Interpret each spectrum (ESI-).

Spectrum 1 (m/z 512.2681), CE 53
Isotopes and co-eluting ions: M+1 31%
79.9586,"20"; 80.9665,"3"; 81.9544,"1"; 96.9611,"6" <HO4S->; 106.9820,"2"; 124.0095,"1"; 124.9925,"1"; 371.2593,"3"; 389.2708,"1"; 407.2812,"100" <C24H39O5->; 425.2909,"2"
Best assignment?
Best ion formula, uncertain: C26H42NO7S-. Likely class: Steroids and steroid derivatives. (p = 0.60). RT = 2.6 min.
Candidates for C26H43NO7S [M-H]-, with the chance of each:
- CC(CCC(=O)O)C1CCC2C3C(O)CC4CC(OC(=O)NS(C)=O)CCC4(C)C3CC(O)C12C (in silico): 0.13
- not listed: 0.87

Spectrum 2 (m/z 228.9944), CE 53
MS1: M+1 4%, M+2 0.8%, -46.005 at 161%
68.9957,"100" <CF3->; 69.9992,"40"; 80.9653,"5"; 112.9869,"14"; 113.9901,"14"; 119.0085,"6"; 142.1573,"6"; 176.1797,"6"; 220.8579,"7"
Identity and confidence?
Ion formula C4H3F6O4-; adduct and structure open. Likely class: Organooxygen compounds. This scan alone may not settle the call. (p = 0.97). RT = 2.7 min

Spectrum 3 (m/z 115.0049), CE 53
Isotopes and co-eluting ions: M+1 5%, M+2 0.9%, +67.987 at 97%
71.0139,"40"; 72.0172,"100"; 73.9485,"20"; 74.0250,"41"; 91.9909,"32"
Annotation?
By mass alone: 71.0139 C3H3O2-. No confident formula. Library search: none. RT = 2.3 min

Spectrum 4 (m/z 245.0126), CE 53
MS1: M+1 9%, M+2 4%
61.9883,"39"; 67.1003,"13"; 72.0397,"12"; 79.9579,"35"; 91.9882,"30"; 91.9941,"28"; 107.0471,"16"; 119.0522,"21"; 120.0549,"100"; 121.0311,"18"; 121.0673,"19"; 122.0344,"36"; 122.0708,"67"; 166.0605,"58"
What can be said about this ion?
Best ion formula, uncertain: C9H9O6S-. Some main peaks are unassigned, so the spectrum may be mixed. RT = 2.9 min

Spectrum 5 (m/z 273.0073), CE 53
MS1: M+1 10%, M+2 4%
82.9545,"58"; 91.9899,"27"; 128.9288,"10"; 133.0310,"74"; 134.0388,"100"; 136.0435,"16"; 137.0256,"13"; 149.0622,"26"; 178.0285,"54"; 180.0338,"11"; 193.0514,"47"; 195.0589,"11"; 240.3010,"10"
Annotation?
Ion formula C10H9O7S-; adduct and structure open. This scan alone may not settle the call. RT = 2.7 min

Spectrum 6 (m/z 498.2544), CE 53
79.9578,"100"; 80.9656,"14" <HO3S->; 81.9537,"1"; 93.9739,"1"; 106.9821,"11"; 124.0088,"5"
Which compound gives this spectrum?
C25H40NO7S-; most likely C25H41NO7S as [M-H]-. No structure assigned. (p = 0.72) The spectrum may be mixed. RT = 3.4 min.
Candidates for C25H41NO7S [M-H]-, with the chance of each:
- CC(CC(=O)NCCS(=O)(=O)O)C1CCC2C3C(=O)CC4CC(O)CCC4(C)C3CC(O)C12C (in silico): 0.12
- not listed: 0.88

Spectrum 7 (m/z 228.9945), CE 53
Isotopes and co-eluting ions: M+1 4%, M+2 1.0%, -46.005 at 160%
51.9071,"5"; 68.9959,"100" <CF3->; 69.9992,"40"; 112.9873,"16"; 113.9903,"19"; 138.0338,"5"; 183.9933,"8"
Identity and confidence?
Ion formula C4H3F6O4-; adduct and structure open. Likely class: Organooxygen compounds. This scan alone may not settle the call. (p = 0.97). RT = 3.6 min

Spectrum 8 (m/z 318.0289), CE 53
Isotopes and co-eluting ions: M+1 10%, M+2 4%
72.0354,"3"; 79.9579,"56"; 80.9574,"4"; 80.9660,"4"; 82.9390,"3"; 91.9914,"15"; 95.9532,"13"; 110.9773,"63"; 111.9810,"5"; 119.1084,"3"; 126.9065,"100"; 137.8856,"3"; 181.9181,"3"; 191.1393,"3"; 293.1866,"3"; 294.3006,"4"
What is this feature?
Reads as inorganic or metal-containing ion. (p = 0.80). RT = 3.0 min

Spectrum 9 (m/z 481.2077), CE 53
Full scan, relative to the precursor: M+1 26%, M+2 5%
59.0138,"78" <C2H3O2->; 71.0140,"62" <C3H3O2->; 75.0091,"53" <C2H3O3->; 91.9897,"92"; 104.0218,"29"; 104.8750,"32"; 136.0543,"65"; 137.0580,"44"; 149.0617,"100" <C9H9O2->; 160.1016,"27"; 262.1879,"48"; 433.1109,"34"
What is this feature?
Best ion formula, uncertain: C24H33O10-. This scan alone may not settle the call. (p = 0.76). RT = 2.9 min

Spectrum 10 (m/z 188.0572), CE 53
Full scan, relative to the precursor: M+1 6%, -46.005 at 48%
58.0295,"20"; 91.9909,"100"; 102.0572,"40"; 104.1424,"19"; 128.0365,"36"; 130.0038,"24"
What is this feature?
Losses from the precursor: C2H4O2 to 128.0365, C3H2O3 to 102.0572. By mass alone: 58.0295 C2H4NO-. No confident formula. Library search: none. RT = 3.8 min

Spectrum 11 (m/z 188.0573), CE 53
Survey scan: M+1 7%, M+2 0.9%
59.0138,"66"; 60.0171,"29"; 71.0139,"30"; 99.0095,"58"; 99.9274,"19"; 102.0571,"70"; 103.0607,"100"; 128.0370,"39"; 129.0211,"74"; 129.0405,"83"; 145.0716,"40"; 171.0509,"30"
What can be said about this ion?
Losses from the precursor: C2H4O2 to 128.0370, C3H2O3 to 102.0571, C5H7NO3 to 59.0138. By mass alone: 71.0139 C3H3O2-, 59.0138 C2H3O2-. No confident formula. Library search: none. RT = 3.5 min

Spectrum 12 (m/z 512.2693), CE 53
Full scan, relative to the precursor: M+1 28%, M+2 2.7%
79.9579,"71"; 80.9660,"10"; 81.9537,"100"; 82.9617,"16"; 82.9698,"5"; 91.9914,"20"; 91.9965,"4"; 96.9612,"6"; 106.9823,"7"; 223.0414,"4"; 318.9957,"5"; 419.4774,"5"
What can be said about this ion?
Ion formula C26H42NO7S-; adduct and structure open. This scan alone may not settle the call. Some main peaks are unassigned, so the spectrum may be mixed. RT = 3.2 min

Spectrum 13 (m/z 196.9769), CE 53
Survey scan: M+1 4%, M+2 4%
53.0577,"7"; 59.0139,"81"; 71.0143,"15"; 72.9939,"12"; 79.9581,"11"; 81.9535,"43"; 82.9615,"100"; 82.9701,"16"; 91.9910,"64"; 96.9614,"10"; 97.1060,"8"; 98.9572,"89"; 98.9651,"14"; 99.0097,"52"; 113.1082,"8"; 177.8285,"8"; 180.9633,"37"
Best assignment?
By mass alone: 71.0143 C3H3O2-, 59.0139 C2H3O2-. No confident formula. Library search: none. RT = 2.4 min

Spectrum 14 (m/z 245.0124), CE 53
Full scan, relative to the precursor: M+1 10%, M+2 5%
59.0139,"63" <C2H3O2->; 79.9578,"59"; 93.0355,"85" <C6H5O->; 97.9384,"32"; 119.0515,"56"; 121.0315,"42"; 165.0566,"100" <C9H9O3- (SO3 lost)>; 245.0123,"90" <precursor>
Annotation?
[M-H]- of C9H10O6S; best candidate, uncertain: 3-[4-(sulfooxy)phenyl]propanoic acid, O=C(O)CCc1ccc(OS(=O)(=O)O)cc1. Likely class: Phenylpropanoic acids. (p = 0.60). RT = 3.2 min.
Candidates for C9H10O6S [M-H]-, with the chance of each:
- 3-[4-(sulfooxy)phenyl]propanoic acid, O=C(O)CCc1ccc(OS(=O)(=O)O)cc1: 0.60
- not listed: 0.40

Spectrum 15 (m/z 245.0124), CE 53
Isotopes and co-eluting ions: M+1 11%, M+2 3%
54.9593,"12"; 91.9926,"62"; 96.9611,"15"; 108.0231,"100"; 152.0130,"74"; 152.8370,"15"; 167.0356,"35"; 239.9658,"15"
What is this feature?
Ion formula C9H9O6S-; adduct and structure open. This scan alone may not settle the call. RT = 3.2 min

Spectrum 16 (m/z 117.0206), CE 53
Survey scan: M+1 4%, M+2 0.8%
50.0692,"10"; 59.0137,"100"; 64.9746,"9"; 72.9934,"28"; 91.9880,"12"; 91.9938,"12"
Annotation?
By mass alone: 72.9934 C2HO3-, 59.0137 C2H3O2-. No confident formula. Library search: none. RT = 2.9 min

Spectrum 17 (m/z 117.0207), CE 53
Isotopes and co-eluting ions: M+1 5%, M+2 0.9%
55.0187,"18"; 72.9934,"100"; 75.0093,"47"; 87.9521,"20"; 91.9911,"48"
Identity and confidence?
Losses from the precursor: C2H2O to 75.0093. By mass alone: 75.0093 C2H3O3-, 72.9934 C2HO3-, 55.0187 C3H3O-. No confident formula. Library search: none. RT = 3.3 min

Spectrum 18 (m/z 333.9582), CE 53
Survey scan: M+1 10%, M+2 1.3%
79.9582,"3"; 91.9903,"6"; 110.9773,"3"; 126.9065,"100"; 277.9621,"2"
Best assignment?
Reads as inorganic or metal-containing ion. (p = 0.65). RT = 3.0 min

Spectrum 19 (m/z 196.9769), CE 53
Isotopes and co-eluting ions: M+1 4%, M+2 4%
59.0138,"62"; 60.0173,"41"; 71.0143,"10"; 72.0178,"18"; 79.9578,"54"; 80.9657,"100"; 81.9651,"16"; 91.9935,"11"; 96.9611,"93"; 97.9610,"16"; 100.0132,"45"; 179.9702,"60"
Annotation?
By mass alone: 71.0143 C3H3O2-, 59.0138 C2H3O2-. No confident formula. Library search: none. RT = 2.4 min

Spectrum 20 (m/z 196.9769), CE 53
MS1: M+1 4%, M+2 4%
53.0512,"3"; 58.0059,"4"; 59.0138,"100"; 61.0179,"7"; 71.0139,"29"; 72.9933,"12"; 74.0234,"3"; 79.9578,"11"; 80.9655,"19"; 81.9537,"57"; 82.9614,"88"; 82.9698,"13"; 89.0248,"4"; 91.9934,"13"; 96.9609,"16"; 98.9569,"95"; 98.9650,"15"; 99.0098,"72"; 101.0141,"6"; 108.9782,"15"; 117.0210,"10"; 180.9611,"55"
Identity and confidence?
By mass alone: 72.9933 C2HO3-, 71.0139 C3H3O2-, 59.0138 C2H3O2-. No confident formula. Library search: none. RT = 2.4 min

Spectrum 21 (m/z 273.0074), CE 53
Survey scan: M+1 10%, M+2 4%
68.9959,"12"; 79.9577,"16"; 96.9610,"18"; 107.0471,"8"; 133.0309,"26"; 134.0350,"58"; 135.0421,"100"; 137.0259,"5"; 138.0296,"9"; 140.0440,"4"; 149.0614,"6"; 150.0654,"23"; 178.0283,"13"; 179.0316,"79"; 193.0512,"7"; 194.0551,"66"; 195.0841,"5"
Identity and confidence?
Best ion formula, uncertain: C10H9O7S-. Some main peaks are unassigned, so the spectrum may be mixed. RT = 2.6 min

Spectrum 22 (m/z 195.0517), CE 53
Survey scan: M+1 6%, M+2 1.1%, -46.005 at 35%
59.0137,"100" <C2H3O2->; 72.0941,"40"; 91.9902,"67"; 116.0522,"70"; 140.9549,"52"
Identity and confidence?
Best ion formula, uncertain: C6H11O7-. This scan alone may not settle the call. (p = 0.77). RT = 3.5 min

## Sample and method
Sample origin: Mus musculus
MS platform: Thermo Q Exactive Orbitrap
This injection: time: 4 h after injection; treatment: vehicle (saline); material: duodenum intestinal content; sample source: Intestinal content; chromatography: HILIC; Merck SeQuant ZIC-HILIC (150 x 2.1 mm, 5 µm); treatment group: Vehicle
Project: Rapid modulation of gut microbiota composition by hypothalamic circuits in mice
